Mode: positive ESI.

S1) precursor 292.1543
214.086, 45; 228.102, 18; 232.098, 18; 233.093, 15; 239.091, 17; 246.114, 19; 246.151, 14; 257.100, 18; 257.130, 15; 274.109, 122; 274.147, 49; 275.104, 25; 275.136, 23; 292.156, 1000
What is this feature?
No confident match or formula. RT = 2.9 min

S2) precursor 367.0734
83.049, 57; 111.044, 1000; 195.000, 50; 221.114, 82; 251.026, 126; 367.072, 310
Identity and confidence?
Low-mass fragments fit 111.044 C6H7O2+, 83.049 C5H7O+. RT = 2.9 min

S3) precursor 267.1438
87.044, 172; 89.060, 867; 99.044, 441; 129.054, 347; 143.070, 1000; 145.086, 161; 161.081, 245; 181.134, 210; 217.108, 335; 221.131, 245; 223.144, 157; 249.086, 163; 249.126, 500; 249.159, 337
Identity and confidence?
Low-mass fragments fit 161.081 C7H13O4+, 89.060 C4H9O2+, 87.044 C4H7O2+. Commonly read as 89.060 (polyethylene glycol unit), though other structures fit. RT = 3.0 min

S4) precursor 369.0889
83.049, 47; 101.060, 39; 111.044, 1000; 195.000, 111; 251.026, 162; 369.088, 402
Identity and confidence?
Low-mass fragments fit 111.044 C6H7O2+. Ranked ion formulas (unconfirmed): C20H18O5P+ 0.86; C21H18ClO4+ 0.10. If right, neutral C20H17O5P, [M+H]+. RT = 3.0 min

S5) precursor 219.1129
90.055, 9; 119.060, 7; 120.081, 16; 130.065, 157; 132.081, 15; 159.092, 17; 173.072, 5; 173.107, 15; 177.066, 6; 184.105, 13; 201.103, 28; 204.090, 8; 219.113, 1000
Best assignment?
Precursor loses H2O to 201.103, C2H4O2 to 159.092. [M+H]+ of C12H14N2O2; a weak lead is 2-(1H-indol-3-ylmethylamino)propanoic acid, CC(NCc1c[nH]c2ccccc12)C(=O)O or something close to it. RT = 3.1 min.
Candidates for C12H14N2O2 [M+H]+, with the chance of each: 2-(1H-indol-3-ylmethylamino)propanoic acid, CC(NCc1c[nH]c2ccccc12)C(=O)O, p=0.16; not listed, p=0.84

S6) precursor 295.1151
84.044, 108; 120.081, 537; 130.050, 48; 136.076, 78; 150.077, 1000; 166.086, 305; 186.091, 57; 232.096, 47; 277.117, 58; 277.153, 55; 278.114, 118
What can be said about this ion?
Low-mass fragments fit 150.077 C6H8N5+, 120.081 C8H10N+, 84.044 C4H6NO+. Commonly read as 120.081 (phenylalanine immonium), though other structures fit. Ranked ion formulas (unconfirmed): C11H15N6O4+ 0.21. RT = 3.1 min

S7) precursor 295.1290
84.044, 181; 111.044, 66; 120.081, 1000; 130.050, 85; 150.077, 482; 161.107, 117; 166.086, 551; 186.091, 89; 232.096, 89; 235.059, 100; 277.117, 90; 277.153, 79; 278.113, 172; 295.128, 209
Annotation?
Precursor loses C5H7NO3 to 166.086. [M+H]+ of C14H18N2O5, probably Glutamylphenylalanine, NC(CCC(=O)NC(Cc1ccccc1)C(=O)O)C(=O)O. Likely class: Carboxylic acids and derivatives. RT = 3.1 min.
Candidates for C14H18N2O5 [M+H]+, with the chance of each: Glutamylphenylalanine, NC(CCC(=O)NC(Cc1ccccc1)C(=O)O)C(=O)O, p=0.75; not listed, p=0.25

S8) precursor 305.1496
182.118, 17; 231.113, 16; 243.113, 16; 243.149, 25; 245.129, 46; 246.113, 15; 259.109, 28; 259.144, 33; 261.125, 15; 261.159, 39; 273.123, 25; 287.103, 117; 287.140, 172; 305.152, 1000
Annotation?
Precursor loses CH4O to 273.123, CO2 to 261.159, CH2O2 to 259.144, C2H4O2 to 245.129. RT = 3.1 min

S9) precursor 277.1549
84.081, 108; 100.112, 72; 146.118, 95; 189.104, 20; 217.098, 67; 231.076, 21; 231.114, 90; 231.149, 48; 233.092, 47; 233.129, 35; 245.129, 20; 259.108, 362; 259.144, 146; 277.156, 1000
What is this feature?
Precursor loses H2O to 259.144, CH2O2 to 231.149, C2H6O to 231.114. Composition C15H21N2O3+; not identified further. This scan alone may not settle the call. RT = 3.2 min

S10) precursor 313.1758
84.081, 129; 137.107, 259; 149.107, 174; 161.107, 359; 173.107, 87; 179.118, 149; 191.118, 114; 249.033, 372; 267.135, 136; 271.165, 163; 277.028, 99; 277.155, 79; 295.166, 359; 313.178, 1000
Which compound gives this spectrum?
Precursor loses H2O to 295.166, 2 H2O to 277.155, C2H2O to 271.165, C2H6O to 267.135. Low-mass fragments fit 161.107 C10H13N2+, 149.107 C9H13N2+, 137.107 C8H13N2+. RT = 3.2 min

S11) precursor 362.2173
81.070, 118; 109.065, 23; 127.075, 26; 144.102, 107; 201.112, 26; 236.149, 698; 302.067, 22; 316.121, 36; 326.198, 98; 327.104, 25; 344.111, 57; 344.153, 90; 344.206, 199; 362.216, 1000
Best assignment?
Precursor loses H2O to 344.206. Low-mass fragments fit 144.102 C7H14NO2+, 81.070 C6H9+. Ranked ion formulas (unconfirmed): C17H32NO7+ 0.94. If right, neutral C17H31NO7, [M+H]+. RT = 3.2 min

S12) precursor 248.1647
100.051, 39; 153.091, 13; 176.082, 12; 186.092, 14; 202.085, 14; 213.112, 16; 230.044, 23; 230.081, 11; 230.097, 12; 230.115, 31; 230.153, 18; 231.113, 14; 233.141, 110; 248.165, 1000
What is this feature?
Precursor loses H2O to 230.153. Composition C15H22NO2+; not identified further. RT = 3.2 min

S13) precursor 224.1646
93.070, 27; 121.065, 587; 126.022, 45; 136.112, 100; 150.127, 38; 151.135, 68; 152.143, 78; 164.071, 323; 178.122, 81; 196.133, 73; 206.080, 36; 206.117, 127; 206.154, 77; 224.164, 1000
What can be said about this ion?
Precursor loses H2O to 206.154, C2H4 to 196.133, C2H6O to 178.122. Ion C13H22NO2+, likely [M+H]+ of C13H21NO2; structure open. RT = 3.3 min

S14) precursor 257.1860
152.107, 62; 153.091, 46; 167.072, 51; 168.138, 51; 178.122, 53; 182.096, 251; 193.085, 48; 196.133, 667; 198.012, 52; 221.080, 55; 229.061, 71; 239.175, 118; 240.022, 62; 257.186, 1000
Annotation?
Precursor loses H2O to 239.175. Ion C13H25N2O3+, likely [M+H]+ of C13H24N2O3; structure open. RT = 3.3 min

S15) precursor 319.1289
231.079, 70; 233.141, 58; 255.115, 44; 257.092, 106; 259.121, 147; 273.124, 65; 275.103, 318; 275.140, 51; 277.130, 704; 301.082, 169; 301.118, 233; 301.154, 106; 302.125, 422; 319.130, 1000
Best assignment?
Precursor loses H2O to 301.118. Best ion formula, uncertain: C16H19N2O5+. This scan alone may not settle the call. RT = 3.3 min

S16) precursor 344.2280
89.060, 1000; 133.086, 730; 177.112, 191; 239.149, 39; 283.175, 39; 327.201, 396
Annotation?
Precursor loses NH3 to 327.201. [M+NH4]+ of C14H30O8, probably heptaethylene glycol, OCCOCCOCCOCCOCCOCCOCCO. Likely class: Organooxygen compounds. RT = 3.3 min.
Candidates for C14H30O8 [M+NH4]+, with the chance of each: heptaethylene glycol, OCCOCCOCCOCCOCCOCCOCCO, p=0.80; not listed, p=0.20

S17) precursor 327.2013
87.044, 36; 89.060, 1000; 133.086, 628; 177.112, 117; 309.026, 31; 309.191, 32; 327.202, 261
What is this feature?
[M+H]+ of C14H30O8; a weak lead is heptaethylene glycol, OCCOCCOCCOCCOCCOCCOCCO or something close to it. RT = 3.3 min.
Candidates for C14H30O8 [M+H]+, with the chance of each: heptaethylene glycol, OCCOCCOCCOCCOCCOCCOCCO, p=0.14; not listed, p=0.86

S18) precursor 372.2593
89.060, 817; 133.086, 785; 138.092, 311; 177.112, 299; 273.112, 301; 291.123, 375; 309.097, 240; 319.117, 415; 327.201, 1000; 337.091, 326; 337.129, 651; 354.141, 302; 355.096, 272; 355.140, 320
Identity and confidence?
Precursor loses C2H7N to 327.201. Composition C16H38NO8+; not identified further. This scan alone may not settle the call. RT = 3.3 min

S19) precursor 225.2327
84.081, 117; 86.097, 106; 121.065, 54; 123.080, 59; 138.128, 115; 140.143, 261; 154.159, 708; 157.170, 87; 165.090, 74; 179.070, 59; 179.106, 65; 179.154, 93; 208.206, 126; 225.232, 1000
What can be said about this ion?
Precursor loses NH3 to 208.206, C5H8 to 157.170. Ion C14H29N2+, likely [M+H]+ of C14H28N2; structure open. RT = 3.4 min

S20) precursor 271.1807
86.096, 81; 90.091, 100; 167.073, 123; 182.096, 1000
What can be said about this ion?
[M+H]+ of C17H22N2O, probably Doxylamine, CN(C)CCOC(C)(c1ccccc1)c1ccccn1. RT = 3.4 min.
Candidates for C17H22N2O [M+H]+, with the chance of each: Doxylamine, CN(C)CCOC(C)(c1ccccc1)c1ccccn1, p=0.87; not listed, p=0.13

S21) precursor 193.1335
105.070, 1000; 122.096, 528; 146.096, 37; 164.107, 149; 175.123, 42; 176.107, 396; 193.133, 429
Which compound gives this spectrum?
Precursor loses NH3 to 176.107. [M+H]+ of C11H16N2O, probably 3-amino-N-(2-phenylethyl)propanamide, NCCC(=O)NCCc1ccccc1. RT = 3.4 min.
Candidates for C11H16N2O [M+H]+, with the chance of each: 3-amino-N-(2-phenylethyl)propanamide, NCCC(=O)NCCc1ccccc1, p=0.76; not listed, p=0.24

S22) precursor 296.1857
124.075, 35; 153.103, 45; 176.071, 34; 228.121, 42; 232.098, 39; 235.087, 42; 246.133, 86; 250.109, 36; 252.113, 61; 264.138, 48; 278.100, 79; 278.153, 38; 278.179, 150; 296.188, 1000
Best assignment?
Low-mass fragments fit 124.075 C7H10NO+. RT = 3.4 min

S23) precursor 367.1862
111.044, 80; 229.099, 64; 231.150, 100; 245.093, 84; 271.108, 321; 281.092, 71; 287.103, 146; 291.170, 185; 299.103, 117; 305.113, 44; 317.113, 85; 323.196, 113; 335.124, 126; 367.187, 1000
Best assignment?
Precursor loses CO2 to 323.196. Low-mass fragments fit 111.044 C6H7O2+. Ranked ion formulas (unconfirmed): C18H27N2O6+ 0.10. RT = 3.4 min

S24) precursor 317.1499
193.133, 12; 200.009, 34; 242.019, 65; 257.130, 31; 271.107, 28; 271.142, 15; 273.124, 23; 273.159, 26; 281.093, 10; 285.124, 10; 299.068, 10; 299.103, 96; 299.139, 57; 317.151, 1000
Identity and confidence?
Precursor loses H2O to 299.139, CO2 to 273.159, C2H6O to 271.107, C2H4O2 to 257.130. Best ion formula, uncertain: C17H21N2O4+. Another ion of the same compound would help confirm this. RT = 3.4 min

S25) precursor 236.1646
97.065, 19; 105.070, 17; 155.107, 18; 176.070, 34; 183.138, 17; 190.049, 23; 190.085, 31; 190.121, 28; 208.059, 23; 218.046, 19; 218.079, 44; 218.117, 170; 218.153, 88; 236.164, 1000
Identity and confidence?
Best ion formula, uncertain: C14H22NO2+. RT = 3.5 min

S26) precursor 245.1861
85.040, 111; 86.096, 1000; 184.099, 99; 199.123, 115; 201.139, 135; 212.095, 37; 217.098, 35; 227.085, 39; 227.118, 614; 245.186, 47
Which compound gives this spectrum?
[M+H]+ of C12H24N2O3; a weak lead is Leucylleucine, CC(C)CC(N)C(=O)NC(CC(C)C)C(=O)O or something close to it. RT = 3.5 min.
Candidates for C12H24N2O3 [M+H]+, with the chance of each: Leucylleucine, CC(C)CC(N)C(=O)NC(CC(C)C)C(=O)O, p=0.25; H-Leu-Ile-OH, CCC(C)C(NC(=O)C(N)CC(C)C)C(=O)O, p=0.07; not listed, p=0.68

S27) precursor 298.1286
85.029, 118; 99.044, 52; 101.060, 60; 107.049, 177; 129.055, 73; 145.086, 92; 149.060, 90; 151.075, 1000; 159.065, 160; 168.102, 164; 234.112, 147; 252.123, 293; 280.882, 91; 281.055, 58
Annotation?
Precursor loses CH2O2 to 252.123, CH2O2 + H2O to 234.112. Tentatively COc1cc(CCNC(CCC(=O)O)C(=O)O)ccc1O (C14H19NO6, [M+H]+). RT = 3.5 min.
Candidates for C14H19NO6 [M+H]+, with the chance of each: COc1cc(CCNC(CCC(=O)O)C(=O)O)ccc1O, p=0.50; O=C(O)CCCC(NCCc1ccc(O)c(O)c1)C(=O)O, p=0.20; CC(C)C(NC(Cc1ccc(O)c(O)c1)C(=O)O)C(=O)O, p=0.05; not listed, p=0.25

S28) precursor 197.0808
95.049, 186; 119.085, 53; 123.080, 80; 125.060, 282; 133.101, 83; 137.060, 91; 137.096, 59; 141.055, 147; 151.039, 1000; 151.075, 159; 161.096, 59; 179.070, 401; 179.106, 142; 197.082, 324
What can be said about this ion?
Precursor loses H2O to 179.070, CH2O2 to 151.075, C2H6O to 151.039. Tentatively beta-Hydroxypropiovanillone, COc1cc(C(=O)CCO)ccc1O (C10H12O4, [M+H]+). Likely class: Organooxygen compounds. RT = 3.6 min.
Candidates for C10H12O4 [M+H]+, with the chance of each: beta-Hydroxypropiovanillone, COc1cc(C(=O)CCO)ccc1O, p=0.56; 3-hydroxy-1-(3-hydroxy-4-methoxyphenyl)propan-1-one, COc1ccc(C(=O)CCO)cc1O, p=0.03; not listed, p=0.41

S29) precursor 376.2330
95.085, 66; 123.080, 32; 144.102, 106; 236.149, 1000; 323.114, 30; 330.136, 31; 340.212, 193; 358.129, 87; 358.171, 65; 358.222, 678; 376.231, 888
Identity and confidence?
Precursor loses H2O to 358.222, 2 H2O to 340.212. A weak lead: LDGTS 8:1;O, C18H33NO7, [M+H]+. RT = 3.6 min

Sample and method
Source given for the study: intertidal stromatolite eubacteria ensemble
Instrument: Q Exactive
Run details: method: C18 reverse phase, positive ESI, Q Exactive; material: pool water (dissolved organic matter); site: S8; setting: stromatolite barrage pool
Study: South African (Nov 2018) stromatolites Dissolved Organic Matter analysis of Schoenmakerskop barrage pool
